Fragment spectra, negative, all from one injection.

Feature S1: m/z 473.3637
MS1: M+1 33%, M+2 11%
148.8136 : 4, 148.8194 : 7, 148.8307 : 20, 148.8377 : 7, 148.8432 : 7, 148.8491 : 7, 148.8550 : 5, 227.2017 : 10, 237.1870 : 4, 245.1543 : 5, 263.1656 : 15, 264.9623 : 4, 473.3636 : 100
Best ion formula, uncertain: C30H49O4-. RT 571 s. Collision energy 30.

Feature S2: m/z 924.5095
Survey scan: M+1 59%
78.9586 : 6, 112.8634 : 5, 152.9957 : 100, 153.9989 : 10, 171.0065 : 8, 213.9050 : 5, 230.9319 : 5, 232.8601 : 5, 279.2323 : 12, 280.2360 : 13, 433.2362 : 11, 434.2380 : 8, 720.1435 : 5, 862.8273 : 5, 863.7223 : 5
[M-H]- of C45H82O15P2: DLCL 36:4, CCCCCC=CC=CCCCCCCCCC(=O)OCC(O)COP(=O)(O)OCC(O)COP(=O)(O)OCC(O)COC(=O)CCCCCCCCC=CC=CCCCCC, or an isomer much like it. Likely class: Glycerophospholipids. What was isolated is the M+1 isotope of that ion. RT 548 s. Collision energy 30.

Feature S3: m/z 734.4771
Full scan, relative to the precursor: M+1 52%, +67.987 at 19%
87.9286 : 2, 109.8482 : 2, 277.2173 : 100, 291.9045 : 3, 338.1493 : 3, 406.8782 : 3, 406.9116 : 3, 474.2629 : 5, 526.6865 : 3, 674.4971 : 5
Likely formula C41H70NO8P ([M-H]-, ion C41H69NO8P-). Likely class: Glycerophospholipids. RT 553 s. Collision energy 30.
Assigned peaks: 277.2173: C18H29O2-; 474.2629: C23H41NO7P-

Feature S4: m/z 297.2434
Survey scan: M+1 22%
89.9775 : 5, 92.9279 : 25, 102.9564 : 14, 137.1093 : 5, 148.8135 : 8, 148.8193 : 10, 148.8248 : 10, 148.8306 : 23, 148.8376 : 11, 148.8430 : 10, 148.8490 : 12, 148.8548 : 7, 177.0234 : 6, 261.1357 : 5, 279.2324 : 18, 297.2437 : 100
Likely inorganic or metal-containing ion. RT 528 s. Collision energy 30.

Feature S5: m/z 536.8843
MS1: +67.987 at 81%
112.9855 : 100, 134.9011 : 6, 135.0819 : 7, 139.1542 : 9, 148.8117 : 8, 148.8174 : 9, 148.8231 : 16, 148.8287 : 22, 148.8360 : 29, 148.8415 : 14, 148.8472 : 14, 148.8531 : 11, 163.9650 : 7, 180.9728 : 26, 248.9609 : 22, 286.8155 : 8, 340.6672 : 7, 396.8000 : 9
Likely inorganic or metal-containing ion. RT 499 s. Collision energy 30.

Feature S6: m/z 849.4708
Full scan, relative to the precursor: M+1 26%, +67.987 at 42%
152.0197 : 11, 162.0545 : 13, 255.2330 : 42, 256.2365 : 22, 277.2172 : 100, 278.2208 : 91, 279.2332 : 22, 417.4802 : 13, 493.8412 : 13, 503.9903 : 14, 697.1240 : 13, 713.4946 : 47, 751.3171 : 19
[M-H]- of C42H76O13P2; a weak lead is CCCCCC=CCC=CCC=CCCCCC(=O)OCC(COP(=O)(O)OCC(O)COP(=O)(O)O)OC(=O)CCCCCCCC=CCCCCCCCC or something close to it. RT 624 s. Collision energy 30.

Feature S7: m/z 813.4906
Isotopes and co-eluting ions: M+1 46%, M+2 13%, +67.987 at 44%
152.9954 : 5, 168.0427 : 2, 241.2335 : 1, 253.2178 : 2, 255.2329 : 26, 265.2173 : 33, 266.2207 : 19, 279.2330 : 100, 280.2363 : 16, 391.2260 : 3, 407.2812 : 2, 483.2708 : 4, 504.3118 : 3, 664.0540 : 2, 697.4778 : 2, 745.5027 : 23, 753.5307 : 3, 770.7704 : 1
Best ion formula, uncertain: C41H75NaO12P-. RT 608 s. Collision energy 30.
Assigned peaks: 255.2329: C16H31O2-; 265.2173: C17H29O2-; 279.2330: C18H31O2-

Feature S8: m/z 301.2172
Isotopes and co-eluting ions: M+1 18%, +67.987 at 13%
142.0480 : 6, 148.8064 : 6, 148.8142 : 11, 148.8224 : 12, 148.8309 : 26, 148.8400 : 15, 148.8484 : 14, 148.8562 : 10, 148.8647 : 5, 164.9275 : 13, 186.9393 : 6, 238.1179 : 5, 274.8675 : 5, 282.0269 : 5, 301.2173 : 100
Best ion formula, uncertain: C20H29O2-. Possibly formed in the source. Some main peaks are unassigned, so the spectrum may be mixed. RT 336 s. Collision energy 30.

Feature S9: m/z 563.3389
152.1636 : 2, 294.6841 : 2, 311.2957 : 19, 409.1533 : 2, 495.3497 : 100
Ranked ion formulas (unconfirmed): C35H47O6- (76% of fragment height). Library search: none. The spectrum may be mixed. RT 490 s. Collision energy 30.

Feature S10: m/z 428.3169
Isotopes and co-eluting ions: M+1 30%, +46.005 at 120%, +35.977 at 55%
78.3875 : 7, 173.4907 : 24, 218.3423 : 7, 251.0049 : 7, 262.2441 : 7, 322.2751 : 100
Best ion formula, uncertain: C27H42NO3-. RT 431 s. Collision energy 30.
Assigned peaks: 322.2751: C20H36NO2-
Structure candidates for C27H43NO3 [M-H]-, most likely first: CCCCCC=CCC=CCCCCCCCCNC(Cc1ccc(O)cc1)C(=O)O (30%); something else (70%)

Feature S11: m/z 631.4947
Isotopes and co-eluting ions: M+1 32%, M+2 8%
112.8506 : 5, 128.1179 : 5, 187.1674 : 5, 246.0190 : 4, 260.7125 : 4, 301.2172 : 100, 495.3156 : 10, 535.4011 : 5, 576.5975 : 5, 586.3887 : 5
Likely formula C39H68O6 ([M-H]-, ion C39H67O6-). RT 338 s. Collision energy 30.
Assigned peaks: 301.2172: C20H29O2-; 535.4011: C32H55O6- (loss of C7H12)

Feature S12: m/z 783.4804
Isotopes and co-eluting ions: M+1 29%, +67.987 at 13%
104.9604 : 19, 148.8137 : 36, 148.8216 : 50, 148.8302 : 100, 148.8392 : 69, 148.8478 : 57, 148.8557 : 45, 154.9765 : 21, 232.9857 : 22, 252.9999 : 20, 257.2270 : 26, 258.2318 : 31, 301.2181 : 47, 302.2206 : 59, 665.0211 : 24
Best ion formula, uncertain: C45H69NO8P-. What was isolated is the M+1 isotope of that ion. RT 541 s. Collision energy 30.

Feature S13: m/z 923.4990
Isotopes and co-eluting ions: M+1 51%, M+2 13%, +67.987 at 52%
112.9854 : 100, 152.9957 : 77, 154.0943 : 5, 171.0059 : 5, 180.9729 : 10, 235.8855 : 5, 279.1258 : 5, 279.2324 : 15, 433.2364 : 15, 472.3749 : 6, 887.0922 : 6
Likely formula C45H82O15P2 ([M-H]-, ion C45H81O15P2-). RT 599 s. Collision energy 30.
Assigned peaks: 152.9957: C3H6O5P-; 171.0059: C3H8O6P-; 279.2324: C18H31O2-

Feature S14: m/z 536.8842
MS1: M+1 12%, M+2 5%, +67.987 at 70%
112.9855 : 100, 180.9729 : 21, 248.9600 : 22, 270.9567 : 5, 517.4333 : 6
Likely inorganic or metal-containing ion. RT 548 s. Collision energy 30.

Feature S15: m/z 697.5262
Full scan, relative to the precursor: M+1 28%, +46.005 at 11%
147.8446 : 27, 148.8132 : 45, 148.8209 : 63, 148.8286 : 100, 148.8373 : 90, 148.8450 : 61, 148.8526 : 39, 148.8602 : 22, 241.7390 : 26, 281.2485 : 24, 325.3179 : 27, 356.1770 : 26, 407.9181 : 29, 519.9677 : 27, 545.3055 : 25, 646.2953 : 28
Likely inorganic or metal-containing ion. RT 598 s. Collision energy 30.

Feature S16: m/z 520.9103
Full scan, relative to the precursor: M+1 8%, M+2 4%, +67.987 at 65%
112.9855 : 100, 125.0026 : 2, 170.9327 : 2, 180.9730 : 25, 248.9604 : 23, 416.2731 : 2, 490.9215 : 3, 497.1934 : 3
Likely inorganic or metal-containing ion. RT 617 s. Collision energy 30.

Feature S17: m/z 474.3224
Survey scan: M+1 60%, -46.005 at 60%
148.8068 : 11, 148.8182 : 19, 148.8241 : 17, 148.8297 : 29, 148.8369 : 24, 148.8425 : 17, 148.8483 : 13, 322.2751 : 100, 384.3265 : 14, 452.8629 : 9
Best ion formula, uncertain: C28H44NO5-. Another ion of the same compound would help confirm this. Some main peaks are unassigned, so the spectrum may be mixed. RT 408 s. Collision energy 30.

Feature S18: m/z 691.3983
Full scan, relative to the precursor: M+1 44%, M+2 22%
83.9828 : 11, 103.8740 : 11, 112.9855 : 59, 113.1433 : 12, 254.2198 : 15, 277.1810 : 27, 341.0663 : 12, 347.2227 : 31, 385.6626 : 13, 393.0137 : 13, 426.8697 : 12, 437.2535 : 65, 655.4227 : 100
Best ion formula, uncertain: C39H60ClO8-. RT 316 s. Collision energy 30.
Assigned peaks: 277.1810: C17H25O3-; 347.2227: C21H31O4-; 437.2535: C24H37O7-; 655.4227: C39H59O8- (loss of HCl)
Structure candidates for C39H60O8 [M+Cl]-, most likely first: CC(C)(C)c1cc(CCC(=O)OCC(CO)(CO)COC(=O)CCc2cc(C(C)(C)C)c(O)c(C(C)(C)C)c2)cc(C(C)(C)C)c1O (49%); something else (51%)

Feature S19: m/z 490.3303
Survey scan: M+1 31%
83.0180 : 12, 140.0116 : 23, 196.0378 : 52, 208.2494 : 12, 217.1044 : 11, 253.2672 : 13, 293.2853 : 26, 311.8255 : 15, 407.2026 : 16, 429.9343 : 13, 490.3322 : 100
A weak lead: LPE O-20:2, C25H50NO6P, [M-H]-. A better scan would help confirm this. RT 371 s. Collision energy 30.
Assigned peaks: 140.0116: C2H7NO4P-; 196.0378: C5H11NO5P-; 293.2853: C20H37O-; 490.3322: precursor

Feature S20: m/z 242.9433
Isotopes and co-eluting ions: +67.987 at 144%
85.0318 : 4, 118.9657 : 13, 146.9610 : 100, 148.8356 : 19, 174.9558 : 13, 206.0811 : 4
Likely inorganic or metal-containing ion. RT 455 s. Collision energy 30.

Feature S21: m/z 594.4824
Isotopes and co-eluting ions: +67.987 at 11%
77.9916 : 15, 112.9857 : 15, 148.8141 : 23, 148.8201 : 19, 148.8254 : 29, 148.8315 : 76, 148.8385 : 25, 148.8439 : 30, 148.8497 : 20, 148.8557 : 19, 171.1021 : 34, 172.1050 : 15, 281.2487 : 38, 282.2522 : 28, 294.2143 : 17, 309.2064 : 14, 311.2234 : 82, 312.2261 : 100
The ion is C36H65O6-. What was isolated is the M+1 isotope of that ion. RT 592 s. Collision energy 30.

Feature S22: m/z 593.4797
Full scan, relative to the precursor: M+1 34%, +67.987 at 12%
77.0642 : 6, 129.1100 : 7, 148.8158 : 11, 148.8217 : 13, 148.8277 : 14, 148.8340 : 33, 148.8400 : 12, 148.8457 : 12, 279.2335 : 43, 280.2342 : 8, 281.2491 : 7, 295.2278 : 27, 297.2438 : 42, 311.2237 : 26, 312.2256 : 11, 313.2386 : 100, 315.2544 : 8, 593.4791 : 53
The ion is C36H65O6-. Likely class: Fatty Acyls. A better scan would help confirm this. RT 492 s. Collision energy 30.
Assigned peaks: 279.2335: C18H31O2-; 281.2491: C18H33O2-; 295.2278: C18H31O3-; 297.2438: C18H33O3-; 311.2237: C18H31O4-; 313.2386: C18H33O4-; 315.2544: C18H35O4-; 593.4791: precursor

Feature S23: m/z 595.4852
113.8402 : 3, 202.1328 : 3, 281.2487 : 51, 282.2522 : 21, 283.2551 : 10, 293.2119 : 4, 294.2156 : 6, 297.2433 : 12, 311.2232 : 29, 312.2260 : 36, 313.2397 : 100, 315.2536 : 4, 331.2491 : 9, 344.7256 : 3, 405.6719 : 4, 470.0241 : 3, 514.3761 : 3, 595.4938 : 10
Best ion formula, uncertain: C36H65O6-. What was isolated is the M+2 isotope of that ion. The spectrum may be mixed. RT 531 s. Collision energy 30.

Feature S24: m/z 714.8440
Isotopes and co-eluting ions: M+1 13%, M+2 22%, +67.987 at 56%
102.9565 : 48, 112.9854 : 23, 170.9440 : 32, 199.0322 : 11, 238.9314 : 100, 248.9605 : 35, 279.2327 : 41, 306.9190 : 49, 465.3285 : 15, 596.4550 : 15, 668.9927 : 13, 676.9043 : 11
Reads as salt cluster ion (C10H10O20ClNa10-). RT 585 s. Collision energy 30.

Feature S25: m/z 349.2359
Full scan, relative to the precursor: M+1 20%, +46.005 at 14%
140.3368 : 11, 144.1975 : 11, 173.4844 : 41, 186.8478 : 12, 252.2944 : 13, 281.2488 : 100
Best ion formula, uncertain: C19H34NaO4-. Another ion of the same compound would help confirm this. RT 446 s. Collision energy 30.
Assigned peaks: 281.2488: C18H33O2- (loss of CHNaO2)

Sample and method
Organism or sample type: Helicoverpa armigera
Mass spectrometer: Thermo Fusion Tribrid Orbitrap
Sample metadata: method: negative mode; material: whole larvae; medium: artificial diet; treatment: artificial diet (control); time: late response (48 h); sample source: Late
Title: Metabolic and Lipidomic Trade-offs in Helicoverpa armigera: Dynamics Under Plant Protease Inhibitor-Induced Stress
